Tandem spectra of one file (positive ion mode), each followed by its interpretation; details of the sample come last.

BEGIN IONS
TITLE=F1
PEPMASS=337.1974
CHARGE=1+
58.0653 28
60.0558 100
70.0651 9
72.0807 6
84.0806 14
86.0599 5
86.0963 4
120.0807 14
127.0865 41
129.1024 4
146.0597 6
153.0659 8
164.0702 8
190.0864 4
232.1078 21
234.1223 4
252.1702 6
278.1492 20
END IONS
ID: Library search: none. Candidate ion formulas, none certain: C15H25N6O3+ (97% of fragment height). Low-mass fragments fit 127.0865 C6H11N2O+, 120.0807 C8H10N+, 86.0599 C4H8NO+, 84.0806 C5H10N+, 72.0807 C4H10N+, 70.0651 C4H8N+, 58.0653 C3H8N+. Eluted at 171 s.

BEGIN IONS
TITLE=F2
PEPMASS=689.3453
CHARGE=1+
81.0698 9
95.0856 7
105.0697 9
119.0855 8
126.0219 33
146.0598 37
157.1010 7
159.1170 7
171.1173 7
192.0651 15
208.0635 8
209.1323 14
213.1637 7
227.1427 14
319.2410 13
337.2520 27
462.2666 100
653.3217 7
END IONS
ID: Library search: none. No confident formula. Low-mass fragments fit 171.1173 C13H15+, 159.1170 C12H15+, 157.1010 C12H13+, 119.0855 C9H11+, 105.0697 C8H9+, 95.0856 C7H11+, 81.0698 C6H9+. Eluted at 376 s.

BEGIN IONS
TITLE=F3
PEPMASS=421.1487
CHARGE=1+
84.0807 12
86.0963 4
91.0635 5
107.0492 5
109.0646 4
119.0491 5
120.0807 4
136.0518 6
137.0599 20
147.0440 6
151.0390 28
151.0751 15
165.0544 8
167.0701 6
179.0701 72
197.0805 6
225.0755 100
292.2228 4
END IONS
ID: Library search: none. No confident formula. Low-mass fragments fit 137.0599 C8H9O2+, 84.0807 C5H10N+. Eluted at 281 s.

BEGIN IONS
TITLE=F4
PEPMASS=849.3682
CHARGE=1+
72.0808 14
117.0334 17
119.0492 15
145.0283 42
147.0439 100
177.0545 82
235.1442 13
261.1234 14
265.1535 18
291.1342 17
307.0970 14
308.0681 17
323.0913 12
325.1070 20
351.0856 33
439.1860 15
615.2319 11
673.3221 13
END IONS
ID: C47H53N4O11+; most likely C47H52N4O11 as [M+H]+. No structure assigned. Eluted at 316 s.
Annotated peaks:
- 72.0808 C4H10N+
- 117.0334 C8H5O+
- 119.0492 C8H7O+
- 145.0283 C9H5O2+
- 147.0439 C9H7O2+
- 177.0545 C10H9O3+
- 235.1442 C13H19N2O2+
- 261.1234 C14H17N2O3+
- 265.1535 C14H21N2O3+
- 291.1342 C15H19N2O4+
- 351.0856 C20H15O6+
- 439.1860 C24H27N2O6+
- 615.2319 C34H35N2O9+
- 673.3221 C37H45N4O8+

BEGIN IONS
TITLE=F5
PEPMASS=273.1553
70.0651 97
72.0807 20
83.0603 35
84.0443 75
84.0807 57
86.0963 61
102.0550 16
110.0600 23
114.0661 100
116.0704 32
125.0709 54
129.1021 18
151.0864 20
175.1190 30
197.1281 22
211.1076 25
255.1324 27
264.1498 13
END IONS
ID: Tentative composition C11H21N4O4+. Eluted at 63 s.
Annotated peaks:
- 70.0651 C4H8N+
- 72.0807 C4H10N+
- 83.0603 C4H7N2+
- 84.0443 C4H6NO+
- 84.0807 C5H10N+
- 86.0963 C5H12N+
- 102.0550 C4H8NO2+
- 110.0600 C6H8NO+
- 114.0661 C4H8N3O+
- 125.0709 C6H9N2O+
- 129.1021 C6H13N2O+
- 151.0864 C8H11N2O+
- 175.1190 C6H15N4O2+
- 197.1281 C10H17N2O2+
- 211.1076 C10H15N2O3+

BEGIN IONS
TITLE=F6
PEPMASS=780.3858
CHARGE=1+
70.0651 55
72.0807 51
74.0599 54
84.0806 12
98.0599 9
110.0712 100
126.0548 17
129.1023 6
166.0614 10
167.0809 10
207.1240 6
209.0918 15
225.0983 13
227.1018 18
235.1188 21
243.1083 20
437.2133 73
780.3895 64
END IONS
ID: Tentative composition C34H54N9O12+. Eluted at 200 s.
Chance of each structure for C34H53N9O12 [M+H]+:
- CC(=O)NC(C(=O)NC(C(=O)NC(C(=O)N1CCCC1C(=O)N1CCCC1C(=O)NC(Cc1cnc[nH]1)C(=O)NC(CO)C(=O)O)C(C)C)C(C)O)C(C)O (in silico): 14%
- not listed: 86%
Annotated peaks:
- 70.0651 C4H8N+
- 72.0807 C4H10N+
- 74.0599 C3H8NO+
- 84.0806 C5H10N+
- 98.0599 C5H8NO+
- 110.0712 C5H8N3+
- 126.0548 C6H8NO2+
- 129.1023 C6H13N2O+
- 166.0614 C7H8N3O2+
- 167.0809 C8H11N2O2+
- 207.1240 C10H15N4O+
- 209.0918 C10H13N2O3+
- 225.0983 C9H13N4O3+
- 227.1018 C10H15N2O4+
- 235.1188 C11H15N4O2+
- 243.1083 C9H15N4O4+
- 780.3895 C34H54N9O12+ (precursor)

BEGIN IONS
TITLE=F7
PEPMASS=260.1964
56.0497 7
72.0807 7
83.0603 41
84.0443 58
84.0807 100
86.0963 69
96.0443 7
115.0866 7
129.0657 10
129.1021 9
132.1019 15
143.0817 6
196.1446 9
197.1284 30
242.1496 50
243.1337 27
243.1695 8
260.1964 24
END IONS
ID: Likely Lysyl-Isoleucine, CCC(C)C(NC(=O)C(N)CCCCN)C(=O)O or a close isomer (C12H25N3O3, [M+H]+). Eluted at 91 s.
Chance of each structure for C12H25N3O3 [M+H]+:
- Lysyl-Isoleucine, CCC(C)C(NC(=O)C(N)CCCCN)C(=O)O: 10%
- H-Lys-Leu-OH, CC(C)CC(NC(=O)C(N)CCCCN)C(=O)O: 6%
- leucyllysine, CC(C)CC(N)C(=O)NC(CCCCN)C(=O)O: 4%
- not listed: 80%
Annotated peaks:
- 56.0497 C3H6N+
- 72.0807 C4H10N+
- 83.0603 C4H7N2+
- 84.0443 C4H6NO+
- 84.0807 C5H10N+
- 86.0963 C5H12N+
- 96.0443 C5H6NO+
- 115.0866 C5H11N2O+
- 129.0657 C5H9N2O2+
- 129.1021 C6H13N2O+
- 132.1019 C6H14NO2+
- 143.0817 C6H11N2O2+
- 196.1446 C10H18N3O+
- 197.1284 C10H17N2O2+
- 243.1695 C12H23N2O3+
- 260.1964 C12H26N3O3+ (precursor)

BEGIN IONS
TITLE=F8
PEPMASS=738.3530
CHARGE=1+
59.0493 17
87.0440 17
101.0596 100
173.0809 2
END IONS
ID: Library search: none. Candidate ion formulas, none certain: C33H56NO17+ (77% of fragment height). If right, neutral C33H52O17, [M+NH4]+. If C33H56NO17+: fragment formulas: 101.0596 C5H9O2+, 87.0440 C4H7O2+, 59.0493 C3H7O+. Eluted at 374 s.

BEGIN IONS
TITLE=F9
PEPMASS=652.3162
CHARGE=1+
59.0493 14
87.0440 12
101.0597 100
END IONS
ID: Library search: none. Candidate ion formulas, none certain: C29H50NO15+ (100% of fragment height). If right, neutral C29H46O15, [M+NH4]+. If C29H50NO15+: fragment formulas: 101.0597 C5H9O2+, 87.0440 C4H7O2+, 59.0493 C3H7O+. Eluted at 363 s.

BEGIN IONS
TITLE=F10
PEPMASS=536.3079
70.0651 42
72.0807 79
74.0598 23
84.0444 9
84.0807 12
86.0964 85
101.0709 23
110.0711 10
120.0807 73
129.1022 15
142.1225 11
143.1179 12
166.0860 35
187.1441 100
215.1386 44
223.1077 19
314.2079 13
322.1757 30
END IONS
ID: C26H42N5O7+; most likely C26H41N5O7 as [M+H]+. No structure assigned. Eluted at 261 s.
Annotated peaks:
- 70.0651 C4H8N+
- 72.0807 C4H10N+
- 74.0598 C3H8NO+
- 84.0444 C4H6NO+
- 84.0807 C5H10N+
- 86.0964 C5H12N+
- 101.0709 C4H9N2O+
- 110.0711 C5H8N3+
- 120.0807 C8H10N+
- 129.1022 C6H13N2O+
- 142.1225 C8H16NO+
- 143.1179 C7H15N2O+
- 166.0860 C9H12NO2+
- 187.1441 C9H19N2O2+
- 215.1386 C10H19N2O3+
- 223.1077 C11H15N2O3+
- 314.2079 C15H28N3O4+
- 322.1757 C16H24N3O4+

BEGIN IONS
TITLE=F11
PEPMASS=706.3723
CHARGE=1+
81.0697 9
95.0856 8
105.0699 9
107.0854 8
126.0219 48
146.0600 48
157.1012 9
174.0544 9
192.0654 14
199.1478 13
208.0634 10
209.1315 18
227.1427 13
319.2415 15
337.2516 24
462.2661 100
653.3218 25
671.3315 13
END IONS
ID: Tentative composition C36H56N3O9S+. Eluted at 378 s.
Annotated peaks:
- 81.0697 C6H9+
- 95.0856 C7H11+
- 105.0699 C8H9+
- 107.0854 C8H11+
- 126.0219 C2H8NO3S+
- 146.0600 C9H8NO+
- 157.1012 C12H13+
- 174.0544 C10H8NO2+
- 192.0654 C10H10NO3+
- 199.1478 C15H19+
- 208.0634 C7H14NO4S+
- 227.1427 C16H19O+
- 462.2661 C26H40NO4S+

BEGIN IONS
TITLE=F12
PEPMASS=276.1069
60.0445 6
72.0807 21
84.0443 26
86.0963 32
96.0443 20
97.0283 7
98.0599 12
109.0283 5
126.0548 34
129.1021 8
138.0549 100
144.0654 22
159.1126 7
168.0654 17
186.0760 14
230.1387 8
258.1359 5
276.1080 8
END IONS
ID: Tentatively N-Acetylmuramic Acid, CC(=O)NC1C(O)OC(CO)C(O)C1OC(C)C(=O)O (C11H19NO8, [M+H-H2O]+). Likely class: Organooxygen compounds. Eluted at 65 s.
Chance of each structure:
- N-Acetylmuramic Acid, CC(=O)NC1C(O)OC(CO)C(O)C1OC(C)C(=O)O as [M+H-H2O]+: 69%
- CC(O)=NC1C2OCC(O2)C(O)C1OC(C)C(=O)O as [M+H]+: 18%
- not listed: 13%
Annotated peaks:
- 60.0445 C2H6NO+
- 72.0807 C4H10N+
- 84.0443 C4H6NO+
- 86.0963 C5H12N+
- 96.0443 C5H6NO+
- 97.0283 C5H5O2+
- 98.0599 C5H8NO+
- 109.0283 C6H5O2+
- 126.0548 C6H8NO2+
- 138.0549 C7H8NO2+
- 144.0654 C6H10NO3+
- 168.0654 C8H10NO3+
- 186.0760 C8H12NO4+
- 276.1080 C11H18NO7+ (precursor)

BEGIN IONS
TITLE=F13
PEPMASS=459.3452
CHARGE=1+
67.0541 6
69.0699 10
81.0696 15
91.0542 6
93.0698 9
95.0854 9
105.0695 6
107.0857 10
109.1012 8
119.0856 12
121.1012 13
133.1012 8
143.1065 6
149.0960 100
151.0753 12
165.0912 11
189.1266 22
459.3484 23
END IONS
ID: Tentative composition C29H47O4+. This scan alone may not settle the call. Eluted at 403 s.
Annotated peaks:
- 67.0541 C5H7+
- 69.0699 C5H9+
- 81.0696 C6H9+
- 91.0542 C7H7+
- 93.0698 C7H9+
- 95.0854 C7H11+
- 105.0695 C8H9+
- 107.0857 C8H11+
- 109.1012 C8H13+
- 119.0856 C9H11+
- 121.1012 C9H13+
- 133.1012 C10H13+
- 143.1065 C8H15O2+
- 149.0960 C10H13O+
- 151.0753 C9H11O2+
- 165.0912 C10H13O2+
- 189.1266 C13H17O+
- 459.3484 C29H47O4+ (precursor)

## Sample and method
Sample origin: Mus musculus
Acquired on: Q Exactive
This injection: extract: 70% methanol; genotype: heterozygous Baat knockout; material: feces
Data set: BAAT knockout mouse metabolome
